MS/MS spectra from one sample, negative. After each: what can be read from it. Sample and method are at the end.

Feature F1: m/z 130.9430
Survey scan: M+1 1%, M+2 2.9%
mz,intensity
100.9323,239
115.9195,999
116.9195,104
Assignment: Reads as inorganic or metal-containing ion. Confidence 0.80. Observed at 441 s. Energy setting: 40.

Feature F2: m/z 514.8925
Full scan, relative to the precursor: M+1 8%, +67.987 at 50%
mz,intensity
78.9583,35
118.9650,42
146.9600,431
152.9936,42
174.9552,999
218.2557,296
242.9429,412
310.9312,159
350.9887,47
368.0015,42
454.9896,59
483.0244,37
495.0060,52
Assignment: Reads as inorganic or metal-containing ion. Confidence 0.80. Observed at 438 s. Energy setting: 40.

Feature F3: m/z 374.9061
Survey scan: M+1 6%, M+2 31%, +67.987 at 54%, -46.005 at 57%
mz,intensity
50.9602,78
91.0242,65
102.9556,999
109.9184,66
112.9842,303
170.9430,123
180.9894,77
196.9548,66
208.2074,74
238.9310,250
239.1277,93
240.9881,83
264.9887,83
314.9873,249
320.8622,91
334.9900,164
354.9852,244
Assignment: Reads as inorganic or metal-containing ion. Confidence 0.80. Observed at 439 s. Energy setting: 40.

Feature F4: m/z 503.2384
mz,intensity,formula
78.9577,117,O3P-
110.9840,59,
167.0101,71,
245.2015,44,
266.1356,42,
267.1966,304,C16H27O3-
267.2325,999,C17H31O2-
326.9844,39,
328.9930,39,
435.2612,385,
442.9799,64,
462.9749,41,
482.9872,80,
Assignment: Probably LPA 18:1, C21H41O7P, as [M-H+HCOONa]-. Another ion of the same compound would help confirm this. Confidence 0.82. The spectrum may be mixed. Observed at 438 s. Energy setting: 40.

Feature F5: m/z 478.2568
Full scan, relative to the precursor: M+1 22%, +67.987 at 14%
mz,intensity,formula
78.9577,229,O3P-
140.0111,109,C2H7NO4P-
196.0371,128,C5H11NO5P-
206.8966,91,
281.2118,999,C17H29O3-
478.2568,666,C22H41NO8P- precursor
Assignment: Probably PE 17:1, C22H42NO8P, as [M-H]-. Confidence 0.89. Observed at 441 s. Energy setting: 40.

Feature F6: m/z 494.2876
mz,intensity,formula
59.0126,115,C2H3O2-
78.9578,139,O3P-
112.9845,37,
140.0106,73,C2H7NO4P-
152.9944,36,
183.1386,31,
196.0379,42,
214.0479,75,C5H13NO6P-
218.1941,204,
267.2355,33,
269.2112,52,C16H29O3-
279.2318,93,C18H31O2-
297.2068,208,C17H29O4-
297.2423,999,C18H33O3-
Assignment: Likely formula C23H46NO8P ([M-H]-, ion C23H45NO8P-). Class: Glycerophospholipids. Confidence 0.97. The spectrum may be mixed. Observed at 438 s. Energy setting: 40.

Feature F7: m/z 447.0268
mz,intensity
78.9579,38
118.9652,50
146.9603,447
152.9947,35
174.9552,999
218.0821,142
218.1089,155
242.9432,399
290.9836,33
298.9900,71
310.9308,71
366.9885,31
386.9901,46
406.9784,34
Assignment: Reads as inorganic or metal-containing ion. Confidence 0.80. The spectrum may be mixed. Observed at 439 s. Energy setting: 40.

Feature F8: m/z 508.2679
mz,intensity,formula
78.9576,433,O3P-
123.9124,164,
152.9944,253,C3H6O5P-
174.9549,255,
181.1582,440,C12H21O-
217.2008,147,
235.2059,643,C16H27O-
235.9260,246,
258.1920,166,
269.2115,258,C16H29O3-
284.9747,220,
285.9760,189,
287.9244,210,
304.9125,294,
311.2226,999,C18H31O4-
440.2447,212,
488.9933,187,
508.2680,789,C23H43NO9P- precursor
Assignment: Likely formula C23H44NO9P ([M-H]-, ion C23H43NO9P-). This scan alone may not settle the call. Confidence 0.77. The spectrum may be mixed. Observed at 440 s. Energy setting: 40.

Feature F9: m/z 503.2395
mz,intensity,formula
78.9576,116,O3P-
90.1136,36,
107.9602,35,
110.9838,80,
185.0227,44,
218.2286,72,
218.2656,152,
267.1967,299,
267.2327,999,C17H31O2-
276.9879,49,
322.0742,50,
385.4108,45,
435.2582,484,
462.9833,56,
482.9867,50,
Assignment: Probably LPA 18:1, C21H41O7P, as [M-H+HCOONa]-. Another ion of the same compound would help confirm this. Confidence 0.77. The spectrum may be mixed. Observed at 438 s. Energy setting: 40.

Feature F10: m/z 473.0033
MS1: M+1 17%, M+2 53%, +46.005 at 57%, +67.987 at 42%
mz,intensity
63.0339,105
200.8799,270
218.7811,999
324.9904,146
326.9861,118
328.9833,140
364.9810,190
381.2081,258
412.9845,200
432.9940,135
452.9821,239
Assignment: Reads as inorganic or metal-containing ion. Confidence 0.65. Observed at 439 s. Energy setting: 40.

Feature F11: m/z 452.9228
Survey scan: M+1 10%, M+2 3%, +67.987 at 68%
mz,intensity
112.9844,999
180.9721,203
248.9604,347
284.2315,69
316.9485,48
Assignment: Reads as inorganic or metal-containing ion. Confidence 0.80. Observed at 439 s. Energy setting: 40.

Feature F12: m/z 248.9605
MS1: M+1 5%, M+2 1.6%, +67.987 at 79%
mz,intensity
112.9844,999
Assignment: Probably not a sample metabolite as such: salt cluster ion, C4O4F6Na-. Confidence 0.97. Observed at 439 s. Energy setting: 40.

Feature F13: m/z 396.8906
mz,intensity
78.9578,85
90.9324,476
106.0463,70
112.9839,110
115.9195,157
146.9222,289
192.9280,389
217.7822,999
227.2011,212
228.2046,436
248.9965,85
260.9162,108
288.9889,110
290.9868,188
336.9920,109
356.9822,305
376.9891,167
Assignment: Reads as inorganic or metal-containing ion. This scan alone may not settle the call. Confidence 0.78. The spectrum may be mixed. Observed at 440 s. Energy setting: 40.

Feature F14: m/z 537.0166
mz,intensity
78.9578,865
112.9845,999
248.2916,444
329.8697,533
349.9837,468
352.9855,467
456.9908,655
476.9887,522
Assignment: Reads as inorganic or metal-containing ion. Confidence 0.65. The spectrum may be mixed. Observed at 438 s. Energy setting: 40.

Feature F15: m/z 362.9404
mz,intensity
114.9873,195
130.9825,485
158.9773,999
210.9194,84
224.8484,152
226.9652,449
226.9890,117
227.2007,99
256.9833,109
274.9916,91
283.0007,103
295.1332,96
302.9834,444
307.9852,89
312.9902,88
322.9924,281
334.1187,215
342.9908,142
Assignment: Reads as inorganic or metal-containing ion. Confidence 0.80. The spectrum may be mixed. Observed at 440 s. Energy setting: 40.

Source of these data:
Organism: Edwardsiella tarda
Acquired on: Agilent 6470A
Preparation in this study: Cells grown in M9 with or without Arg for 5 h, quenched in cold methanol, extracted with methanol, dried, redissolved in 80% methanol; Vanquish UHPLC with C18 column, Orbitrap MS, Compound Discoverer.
Sample: material: Bacterial cells; strain: ATCC 15947; medium: M9 minimal medium; treatment: control (no arginine); time: 5 h
Title: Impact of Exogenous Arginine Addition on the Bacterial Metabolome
